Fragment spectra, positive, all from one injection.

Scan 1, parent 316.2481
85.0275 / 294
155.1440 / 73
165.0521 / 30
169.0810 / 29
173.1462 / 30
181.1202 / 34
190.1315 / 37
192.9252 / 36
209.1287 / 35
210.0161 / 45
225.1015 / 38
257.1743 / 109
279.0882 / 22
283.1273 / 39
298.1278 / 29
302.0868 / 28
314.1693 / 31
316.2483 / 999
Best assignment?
Ion formula C17H34NO4+; adduct and structure open. Elutes at 4.9 min.

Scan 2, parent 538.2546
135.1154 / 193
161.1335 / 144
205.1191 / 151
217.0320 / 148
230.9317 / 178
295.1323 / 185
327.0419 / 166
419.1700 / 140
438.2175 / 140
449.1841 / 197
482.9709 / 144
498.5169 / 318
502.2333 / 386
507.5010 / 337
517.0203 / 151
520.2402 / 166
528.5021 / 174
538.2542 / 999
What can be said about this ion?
Tentative composition C29H36N3O7+. Elutes at 5.0 min.

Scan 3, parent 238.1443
122.0966 / 16
135.0794 / 26
136.1107 / 67
148.0757 / 30 <C9H10NO+ (C4H10O2 lost)>
150.1255 / 18
178.1229 / 713 <C11H16NO+ (C2H4O2 lost)>
179.1279 / 62
238.1447 / 999 <C13H20NO3+ precursor>
Best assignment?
Ion C13H20NO3+, likely [M+H]+ of C13H19NO3; structure open. (p = 0.86). Elutes at 4.9 min.

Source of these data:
Organism or sample type: Homo sapiens
Mass spectrometer: maXis 4G
Preparation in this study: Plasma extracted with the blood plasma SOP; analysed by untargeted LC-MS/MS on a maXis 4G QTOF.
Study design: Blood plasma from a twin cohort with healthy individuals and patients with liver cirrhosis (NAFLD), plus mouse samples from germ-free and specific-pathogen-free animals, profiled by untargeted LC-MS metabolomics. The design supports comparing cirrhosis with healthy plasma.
Material: blood plasma
Clinical group: liver cirrhosis
Study: Nobel twin study blood plasma
Accession: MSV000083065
